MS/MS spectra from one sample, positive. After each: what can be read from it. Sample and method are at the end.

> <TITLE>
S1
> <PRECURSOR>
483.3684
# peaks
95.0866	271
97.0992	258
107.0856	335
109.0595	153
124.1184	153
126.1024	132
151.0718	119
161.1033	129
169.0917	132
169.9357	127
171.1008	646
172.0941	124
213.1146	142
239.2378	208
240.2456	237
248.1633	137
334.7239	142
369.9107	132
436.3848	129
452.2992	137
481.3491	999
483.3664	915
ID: Fragments with one fitting formula: 107.0856 C8H11+. Ranked ion formulas (unconfirmed): C28H51O6+ 0.17. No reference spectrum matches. tR 7.3 min.

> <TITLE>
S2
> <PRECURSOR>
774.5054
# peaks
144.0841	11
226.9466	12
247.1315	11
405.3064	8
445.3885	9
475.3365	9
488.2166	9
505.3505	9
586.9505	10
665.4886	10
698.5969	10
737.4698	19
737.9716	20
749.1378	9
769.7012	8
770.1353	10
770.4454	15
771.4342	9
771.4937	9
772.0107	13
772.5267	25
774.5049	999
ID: Ion formula probably C44H73NO8P+. This scan alone may not settle the call. tR 7.5 min.

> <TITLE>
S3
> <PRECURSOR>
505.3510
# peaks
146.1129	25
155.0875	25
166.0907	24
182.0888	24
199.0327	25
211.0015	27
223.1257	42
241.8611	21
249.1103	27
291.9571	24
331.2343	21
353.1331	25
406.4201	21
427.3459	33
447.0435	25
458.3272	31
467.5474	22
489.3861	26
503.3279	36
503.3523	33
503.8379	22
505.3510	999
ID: Ion formula probably C30H49O6+. This scan alone may not settle the call. tR 7.5 min.

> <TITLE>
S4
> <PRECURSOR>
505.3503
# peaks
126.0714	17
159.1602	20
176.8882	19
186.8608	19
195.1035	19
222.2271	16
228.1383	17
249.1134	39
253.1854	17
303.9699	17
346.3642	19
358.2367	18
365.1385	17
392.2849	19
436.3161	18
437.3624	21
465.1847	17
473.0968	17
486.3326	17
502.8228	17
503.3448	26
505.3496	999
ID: Ion formula probably C30H49O6+. This scan alone may not settle the call. tR 7.6 min.

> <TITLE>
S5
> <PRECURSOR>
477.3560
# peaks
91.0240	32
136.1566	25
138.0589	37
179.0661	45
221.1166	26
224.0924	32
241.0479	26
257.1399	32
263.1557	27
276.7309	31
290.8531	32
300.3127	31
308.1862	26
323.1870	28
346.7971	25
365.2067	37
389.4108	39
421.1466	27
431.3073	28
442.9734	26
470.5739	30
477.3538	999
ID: Ion formula probably C29H49O5+. This scan alone may not settle the call. tR 7.8 min.

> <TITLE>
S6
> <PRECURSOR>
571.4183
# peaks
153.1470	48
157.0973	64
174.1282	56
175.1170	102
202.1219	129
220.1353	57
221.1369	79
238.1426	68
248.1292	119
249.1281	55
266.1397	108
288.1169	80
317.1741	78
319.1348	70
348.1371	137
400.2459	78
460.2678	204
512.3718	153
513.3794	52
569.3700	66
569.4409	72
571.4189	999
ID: Fragments with one fitting formula: 174.1282 C12H16N+. No formula scored well. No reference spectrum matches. tR 7.9 min.

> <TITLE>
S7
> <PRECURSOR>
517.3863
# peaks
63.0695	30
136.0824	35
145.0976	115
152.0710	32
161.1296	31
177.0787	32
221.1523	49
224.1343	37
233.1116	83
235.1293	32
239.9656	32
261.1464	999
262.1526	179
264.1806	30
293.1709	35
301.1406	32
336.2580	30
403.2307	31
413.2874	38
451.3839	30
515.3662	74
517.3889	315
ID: C30H54NaO5+; most likely C30H54O5 as [M+Na]+. No structure assigned. This scan alone may not settle the call. tR 7.9 min.
Peaks: m/z 517.3889 precursor; m/z 261.1464 C14H22NaO3+

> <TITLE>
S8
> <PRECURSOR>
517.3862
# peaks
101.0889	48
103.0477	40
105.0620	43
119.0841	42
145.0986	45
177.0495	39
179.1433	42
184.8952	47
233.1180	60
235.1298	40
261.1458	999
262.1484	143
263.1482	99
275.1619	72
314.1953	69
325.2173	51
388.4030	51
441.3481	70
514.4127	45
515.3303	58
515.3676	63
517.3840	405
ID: C30H54NaO5+; most likely C30H54O5 as [M+Na]+. No structure assigned. This scan alone may not settle the call. tR 8.0 min.
Peaks: m/z 517.3840 precursor; m/z 275.1619 C15H24NaO3+; m/z 261.1458 C14H22NaO3+; m/z 233.1180 C14H17O3+; m/z 179.1433 C12H19O+

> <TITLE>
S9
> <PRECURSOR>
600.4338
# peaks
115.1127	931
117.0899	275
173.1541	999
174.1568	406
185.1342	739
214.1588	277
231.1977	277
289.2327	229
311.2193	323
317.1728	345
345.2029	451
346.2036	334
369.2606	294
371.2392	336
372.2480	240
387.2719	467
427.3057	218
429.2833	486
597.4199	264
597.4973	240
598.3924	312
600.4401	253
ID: Fragments with one fitting formula: 173.1541 C10H21O2+, 115.1127 C7H15O+. No formula scored well. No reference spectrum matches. tR 8.2 min.

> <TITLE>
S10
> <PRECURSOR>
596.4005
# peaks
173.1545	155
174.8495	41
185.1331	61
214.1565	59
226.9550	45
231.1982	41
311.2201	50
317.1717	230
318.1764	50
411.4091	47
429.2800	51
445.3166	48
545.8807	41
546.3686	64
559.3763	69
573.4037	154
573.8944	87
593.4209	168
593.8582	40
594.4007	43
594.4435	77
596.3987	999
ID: Fragments with one fitting formula: 173.1545 C10H21O2+. No formula scored well. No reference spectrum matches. tR 8.2 min.

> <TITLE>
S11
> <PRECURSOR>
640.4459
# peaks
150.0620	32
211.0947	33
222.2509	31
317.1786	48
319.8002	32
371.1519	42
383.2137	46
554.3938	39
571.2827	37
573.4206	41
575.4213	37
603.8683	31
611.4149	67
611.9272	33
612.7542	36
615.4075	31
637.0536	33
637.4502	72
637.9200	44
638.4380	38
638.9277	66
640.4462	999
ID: Ion formula probably C37H64NNaO4P+. This scan alone may not settle the call. tR 8.3 min.

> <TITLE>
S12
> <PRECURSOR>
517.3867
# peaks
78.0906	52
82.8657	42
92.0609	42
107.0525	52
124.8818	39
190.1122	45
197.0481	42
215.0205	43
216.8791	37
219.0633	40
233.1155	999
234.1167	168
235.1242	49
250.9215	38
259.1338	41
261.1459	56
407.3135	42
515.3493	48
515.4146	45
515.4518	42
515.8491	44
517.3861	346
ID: C30H54NaO5+; most likely C30H54O5 as [M+Na]+. No structure assigned. This scan alone may not settle the call. tR 8.3 min.
Peaks: m/z 517.3861 precursor; m/z 261.1459 C14H22NaO3+; m/z 233.1155 C12H18NaO3+; m/z 219.0633 C10H12NaO4+

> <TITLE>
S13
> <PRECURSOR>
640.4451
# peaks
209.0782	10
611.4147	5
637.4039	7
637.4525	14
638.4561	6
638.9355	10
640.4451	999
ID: Ion formula probably C37H64NNaO4P+. This scan alone may not settle the call. tR 8.3 min.

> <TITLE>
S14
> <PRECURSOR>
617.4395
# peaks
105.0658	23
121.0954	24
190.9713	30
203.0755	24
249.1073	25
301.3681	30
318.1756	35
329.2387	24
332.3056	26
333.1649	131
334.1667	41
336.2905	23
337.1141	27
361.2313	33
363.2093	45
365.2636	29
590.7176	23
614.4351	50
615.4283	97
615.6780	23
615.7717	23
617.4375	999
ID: Fragments with one fitting formula: 105.0658 C3H9N2O2+. No formula scored well. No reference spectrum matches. tR 8.4 min.

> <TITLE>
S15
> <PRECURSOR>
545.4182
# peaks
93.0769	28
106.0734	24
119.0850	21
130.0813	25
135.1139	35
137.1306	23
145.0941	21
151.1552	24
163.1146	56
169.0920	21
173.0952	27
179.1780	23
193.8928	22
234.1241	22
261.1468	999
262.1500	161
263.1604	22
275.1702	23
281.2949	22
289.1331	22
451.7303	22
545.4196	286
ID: Ion formula probably C32H58NaO5+. tR 8.4 min.

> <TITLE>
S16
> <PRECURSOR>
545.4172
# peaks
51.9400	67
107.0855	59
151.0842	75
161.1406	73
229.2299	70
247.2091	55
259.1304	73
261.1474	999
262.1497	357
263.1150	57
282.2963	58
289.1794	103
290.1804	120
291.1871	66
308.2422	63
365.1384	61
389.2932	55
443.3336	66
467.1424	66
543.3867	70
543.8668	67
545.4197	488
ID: Ion formula probably C32H58NaO5+. This scan alone may not settle the call. tR 8.4 min.
Peaks: m/z 545.4197 precursor; m/z 289.1794 C18H25O3+; m/z 259.1304 C14H20NaO3+; m/z 107.0855 C8H11+

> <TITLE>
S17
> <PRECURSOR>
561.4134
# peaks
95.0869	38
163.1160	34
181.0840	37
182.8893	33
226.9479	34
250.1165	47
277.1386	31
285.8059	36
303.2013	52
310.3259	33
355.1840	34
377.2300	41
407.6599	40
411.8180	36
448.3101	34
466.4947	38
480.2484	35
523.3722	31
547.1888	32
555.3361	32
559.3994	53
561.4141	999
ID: Ion formula probably C34H57O6+. This scan alone may not settle the call. tR 8.5 min.

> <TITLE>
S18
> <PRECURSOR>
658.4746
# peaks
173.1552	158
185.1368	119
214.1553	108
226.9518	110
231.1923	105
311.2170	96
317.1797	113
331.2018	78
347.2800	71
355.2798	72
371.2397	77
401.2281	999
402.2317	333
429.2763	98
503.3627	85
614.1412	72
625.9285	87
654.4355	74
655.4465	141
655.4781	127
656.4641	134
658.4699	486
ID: Ion formula probably C38H66NaO7+. What was isolated is the M+1 isotope of that ion. tR 8.5 min.

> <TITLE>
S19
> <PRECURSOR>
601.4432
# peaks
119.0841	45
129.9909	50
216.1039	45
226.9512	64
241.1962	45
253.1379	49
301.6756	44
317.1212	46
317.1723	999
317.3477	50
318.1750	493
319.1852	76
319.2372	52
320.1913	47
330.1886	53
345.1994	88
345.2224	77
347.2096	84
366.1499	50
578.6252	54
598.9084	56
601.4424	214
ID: Ion formula probably C37H61O6+. This scan alone may not settle the call. tR 8.6 min.

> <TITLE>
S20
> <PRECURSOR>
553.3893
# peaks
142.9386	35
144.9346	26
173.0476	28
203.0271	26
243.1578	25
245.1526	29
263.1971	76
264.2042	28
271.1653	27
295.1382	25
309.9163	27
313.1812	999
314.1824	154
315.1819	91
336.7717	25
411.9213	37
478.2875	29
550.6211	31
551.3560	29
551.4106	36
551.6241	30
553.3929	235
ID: Ion formula probably C30H58NaO5S+. tR 8.7 min.
Structure candidates for C30H58O5S [M+Na]+, most likely first: Didodecyl 3,3'-sulphinylbispropionate, CCCCCCCCCCCCOC(=O)CC[S+]([O-])CCC(=O)OCCCCCCCCCCCC: 0.37; something else: 0.63
Peaks: m/z 553.3929 precursor; m/z 263.1971 C15H28NaO2+

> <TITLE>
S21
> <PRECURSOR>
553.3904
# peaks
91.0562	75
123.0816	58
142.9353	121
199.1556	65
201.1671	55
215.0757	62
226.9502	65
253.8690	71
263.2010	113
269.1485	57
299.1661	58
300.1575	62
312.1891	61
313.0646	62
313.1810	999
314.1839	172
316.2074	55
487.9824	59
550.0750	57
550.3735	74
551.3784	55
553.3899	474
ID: Tentatively vitamin e succinate, Cc1c(C)c2c(c(C)c1OC(=O)CCC(=O)O)CCC(C)(CCCC(C)CCCC(C)CCCC(C)C)O2 or a related isomer (C33H54O5, [M+Na]+). This scan alone may not settle the call. tR 8.7 min.
Structure candidates for C33H54O5 [M+Na]+, most likely first: vitamin e succinate, Cc1c(C)c2c(c(C)c1OC(=O)CCC(=O)O)CCC(C)(CCCC(C)CCCC(C)CCCC(C)C)O2: 0.55; CC(=O)Oc1c(C)c(C)c2c(c1C)CC(OC(C)=O)C(C)(CCCC(C)CCCC(C)CCCC(C)C)O2: 0.08; COC(=O)CC(=O)Oc1c(C)c(C)c2c(c1C)CCC(C)(CCCC(C)CCCC(C)CCCC(C)C)O2: 0.04; CC(=O)OCC(=O)Oc1c(C)c(C)c2c(c1C)CCC(C)(CCCC(C)CCCC(C)CCCC(C)C)O2: 0.03; something else: 0.30
Peaks: m/z 553.3899 precursor; m/z 313.1810 C20H25O3+; m/z 263.2010 C17H27O2+

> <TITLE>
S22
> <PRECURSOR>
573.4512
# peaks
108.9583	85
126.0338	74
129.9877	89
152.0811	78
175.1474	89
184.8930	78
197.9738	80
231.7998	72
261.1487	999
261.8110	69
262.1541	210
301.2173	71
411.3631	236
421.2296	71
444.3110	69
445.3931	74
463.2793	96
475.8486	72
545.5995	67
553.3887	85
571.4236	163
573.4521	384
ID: Ion formula probably C36H61O5+. tR 8.9 min.
Peaks: m/z 573.4521 precursor; m/z 411.3631 C29H47O+ loss of C7H14O4; m/z 301.2173 C20H29O2+; m/z 261.1487 C16H21O3+; m/z 175.1474 C13H19+

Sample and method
Study organism: Homo sapiens
MS platform: maXis
Study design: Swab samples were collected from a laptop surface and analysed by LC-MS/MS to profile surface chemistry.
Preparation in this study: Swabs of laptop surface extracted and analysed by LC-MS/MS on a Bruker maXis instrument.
Setting: laptop surface
Material: laptop surface swab
Data set: laptop v3
MassIVE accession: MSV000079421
